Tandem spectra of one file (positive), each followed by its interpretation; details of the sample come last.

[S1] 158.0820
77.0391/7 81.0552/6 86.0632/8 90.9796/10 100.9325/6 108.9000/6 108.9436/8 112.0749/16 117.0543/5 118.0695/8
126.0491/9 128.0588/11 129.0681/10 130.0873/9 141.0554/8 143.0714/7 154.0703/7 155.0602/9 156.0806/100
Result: Ion formula C7H12NO3+; adduct and structure open. This scan alone may not settle the call. Some main peaks are unassigned, so the spectrum may be mixed. RT = 682 s

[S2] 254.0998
87.0445/100[C4H7O2+ (C6H10NNaO3 lost)] 88.0471/17 97.1105/9 99.9696/17 99.9915/12 100.0790/11 101.0607/24[C5H9O2+ (C5H8NNaO3 lost)] 102.0754/8 112.0745/33 114.9561/8
116.9719/8 129.9890/7 133.9762/8 156.0544/7 158.0820/9[C7H12NO3+ (C3H5NaO2 lost)] 172.0970/93[C8H14NO3+ (C2H3NaO2 lost)] 172.1375/10 173.0983/20 179.1208/8 184.9782/8
195.0887/7 206.9354/8
Result: Ion C10H17NNaO5+, likely [M+Na]+ of C10H17NO5; structure open. Likely class: Carboxylic acids and derivatives. This scan alone may not settle the call. RT = 700 s.
Chance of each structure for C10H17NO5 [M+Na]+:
2-[acetyl(2-acetyloxyethyl)amino]ethyl acetate, CC(=O)OCCN(CCOC(C)=O)C(C)=O (37%)
something else (63%)

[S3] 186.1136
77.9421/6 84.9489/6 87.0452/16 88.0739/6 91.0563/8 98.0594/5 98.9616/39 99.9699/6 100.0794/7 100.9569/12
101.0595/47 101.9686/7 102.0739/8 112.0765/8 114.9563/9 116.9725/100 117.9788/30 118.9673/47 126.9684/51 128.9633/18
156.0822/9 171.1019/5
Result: Ion formula probably C9H16NO3+. The call may need more than this one scan. Some main peaks are unassigned, so the spectrum may be mixed. RT = 705 s

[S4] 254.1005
86.0595/7[C4H8NO+ (C6H9NaO4 lost)] 87.0448/100[C4H7O2+ (C6H10NNaO3 lost)] 89.0464/7 99.9688/7 101.0584/14[C5H9O2+ (C5H8NNaO3 lost)] 106.0745/8 112.0752/12 115.9642/11 116.9724/8 123.1026/6
158.0751/9 168.1424/7 172.0974/58[C8H14NO3+ (C2H3NaO2 lost)] 173.0545/6 173.1059/7 183.1070/7 184.9825/7 186.1116/11 195.1085/7 211.1520/14
212.2441/7 252.1140/6
Result: Tentatively 2-[acetyl(2-acetyloxyethyl)amino]ethyl acetate, CC(=O)OCCN(CCOC(C)=O)C(C)=O (C10H17NO5, [M+Na]+). This scan alone may not settle the call. RT = 730 s.
Chance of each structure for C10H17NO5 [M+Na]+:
2-[acetyl(2-acetyloxyethyl)amino]ethyl acetate, CC(=O)OCCN(CCOC(C)=O)C(C)=O (59%)
something else (41%)

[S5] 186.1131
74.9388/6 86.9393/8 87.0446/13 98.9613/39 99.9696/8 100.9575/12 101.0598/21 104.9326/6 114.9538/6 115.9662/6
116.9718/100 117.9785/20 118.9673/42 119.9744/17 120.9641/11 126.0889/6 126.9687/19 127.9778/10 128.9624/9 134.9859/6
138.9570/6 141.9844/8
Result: Ion formula probably C9H16NO3+. The call may need more than this one scan. Some main peaks are unassigned, so the spectrum may be mixed. RT = 737 s

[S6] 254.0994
79.0175/5[C5H3O+ (C5H14NNaO4 lost)] 86.0664/11 87.0448/100[C4H7O2+ (C6H10NNaO3 lost)] 88.0464/10 101.0597/14[C5H9O2+ (C5H8NNaO3 lost)] 112.0758/11[C6H10NO+ (C4H7NaO4 lost)] 116.9723/6 128.9776/6[C2H2NaO5+ (C8H15N lost)] 156.9891/5 158.0794/4
160.0801/5 161.9643/5 165.0909/4[C10H13O2+ (H4NNaO3 lost)] 166.9837/4 172.0951/62 173.1008/9 182.1607/4 184.0813/6 184.9763/9 186.1092/6
194.0731/5 195.0855/4
Result: Tentatively 2-[acetyl(2-acetyloxyethyl)amino]ethyl acetate, CC(=O)OCCN(CCOC(C)=O)C(C)=O (C10H17NO5, [M+Na]+). RT = 764 s.
Chance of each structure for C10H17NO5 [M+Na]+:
2-[acetyl(2-acetyloxyethyl)amino]ethyl acetate, CC(=O)OCCN(CCOC(C)=O)C(C)=O (58%)
something else (42%)

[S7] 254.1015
53.9137/13 87.0447/77[C4H7O2+ (C6H10NNaO3 lost)] 87.0595/12 88.0498/10 101.0587/18[C5H9O2+ (C5H8NNaO3 lost)] 112.0754/29[C6H10NO+ (C4H7NaO4 lost)] 112.9555/12 115.9668/9 116.9714/20 119.9956/10
126.9716/14 134.9751/10 149.0609/12[C9H9O2+ (CH8NNaO3 lost)] 157.0926/10 172.0986/100[C8H14NO3+ (C2H3NaO2 lost)] 174.0687/10 184.9859/10 186.1084/10 187.1267/11 194.0951/11
212.2345/10 238.1181/10
Result: Ion C10H17NNaO5+, likely [M+Na]+ of C10H17NO5; structure open. Likely class: Carboxylic acids and derivatives. This scan alone may not settle the call. RT = 794 s.
Chance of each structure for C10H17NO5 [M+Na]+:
2-[acetyl(2-acetyloxyethyl)amino]ethyl acetate, CC(=O)OCCN(CCOC(C)=O)C(C)=O (37%)
something else (63%)

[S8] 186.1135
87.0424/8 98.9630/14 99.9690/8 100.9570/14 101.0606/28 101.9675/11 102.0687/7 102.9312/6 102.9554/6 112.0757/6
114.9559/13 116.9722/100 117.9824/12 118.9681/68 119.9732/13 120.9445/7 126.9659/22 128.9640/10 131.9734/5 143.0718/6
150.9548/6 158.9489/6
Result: Ion formula probably C9H16NO3+. The call may need more than this one scan. Some main peaks are unassigned, so the spectrum may be mixed. RT = 802 s

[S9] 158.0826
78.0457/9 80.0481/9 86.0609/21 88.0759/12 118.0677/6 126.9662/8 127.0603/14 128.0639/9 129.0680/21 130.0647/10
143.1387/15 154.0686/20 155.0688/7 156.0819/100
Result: Ion formula probably C7H12NO3+. This scan alone may not settle the call. Some main peaks are unassigned, so the spectrum may be mixed. RT = 809 s

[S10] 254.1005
53.8988/7 86.0619/9[C4H8NO+ (C6H9NaO4 lost)] 87.0450/71[C4H7O2+ (C6H10NNaO3 lost)] 88.0481/10 98.9627/6 101.0625/22 107.0862/5[C8H11+ (C2H6NNaO5 lost)] 112.0776/10[C6H10NO+ (C4H7NaO4 lost)] 116.9746/6 117.9851/6
121.0841/6[C5H13O3+ (C5H4NNaO2 lost)] 130.0936/7 149.0870/6 158.0816/10[C7H12NO3+ (C3H5NaO2 lost)] 163.1080/7[C9H16NaO+ (CHNO4 lost)] 172.0969/100[C8H14NO3+ (C2H3NaO2 lost)] 173.1004/10 186.0182/7 186.1165/17 189.0588/7
193.0980/6 208.1185/6
Result: Tentatively 2-[acetyl(2-acetyloxyethyl)amino]ethyl acetate, CC(=O)OCCN(CCOC(C)=O)C(C)=O (C10H17NO5, [M+Na]+). RT = 828 s.
Chance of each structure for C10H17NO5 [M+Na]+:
2-[acetyl(2-acetyloxyethyl)amino]ethyl acetate, CC(=O)OCCN(CCOC(C)=O)C(C)=O (58%)
something else (42%)

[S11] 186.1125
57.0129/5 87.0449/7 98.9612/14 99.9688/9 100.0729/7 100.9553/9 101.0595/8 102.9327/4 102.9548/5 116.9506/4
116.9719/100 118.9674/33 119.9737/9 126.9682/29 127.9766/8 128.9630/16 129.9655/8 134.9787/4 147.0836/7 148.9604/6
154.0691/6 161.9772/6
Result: Ion formula probably C9H16NO3+. This scan alone may not settle the call. Some main peaks are unassigned, so the spectrum may be mixed. RT = 834 s

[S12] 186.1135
87.0460/33[C4H7O2+ (C5H9NO lost)] 88.0495/14 101.0597/100[C5H9O2+ (C4H7NO lost)] 102.0697/5 103.0682/5 112.0755/7[C6H10NO+ (C3H6O2 lost)] 113.0797/4 116.0541/5 116.9690/6 126.0905/14[C7H12NO+ (C2H4O2 lost)]
126.9683/6 128.9634/7 141.0694/4 144.1028/8[C7H14NO2+ (C2H2O lost)] 156.0811/6 171.0973/4 184.0786/6 186.1157/5
Result: Ion formula C9H16NO3+; adduct and structure open. This scan alone may not settle the call. RT = 841 s

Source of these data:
Mass spectrometer: maXis
Study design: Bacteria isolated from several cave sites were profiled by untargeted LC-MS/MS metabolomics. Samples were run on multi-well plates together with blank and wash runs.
Run type: blank
Dataset: Cave Bacteria Metabolic Profiling
Keywords: Cave Bacteria
Repository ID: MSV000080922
